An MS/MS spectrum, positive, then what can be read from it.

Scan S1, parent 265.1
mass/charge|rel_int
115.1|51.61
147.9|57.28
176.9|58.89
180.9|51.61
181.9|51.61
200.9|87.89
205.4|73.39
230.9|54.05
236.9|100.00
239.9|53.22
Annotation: Tentative composition C13H17N2O4+. The call may need more than this one scan. Retention time: 2.9 min.

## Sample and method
Sample origin: Homo sapiens
Acquired on: maXis
Preparation in this study: Sputum extracted sequentially with ethyl acetate then methanol, dried and redissolved in methanol. Bruker maXis qTOF, water/acetonitrile gradient with 0.1% formic acid, 840 s run, positive ion data-dependent MS/MS.
Material: sputum
Clinical group: cystic fibrosis
Method: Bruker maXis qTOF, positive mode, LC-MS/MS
Extract: ethyl acetate then methanol
Study: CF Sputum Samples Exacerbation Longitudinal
Tags: cystic fibrosis, sputum
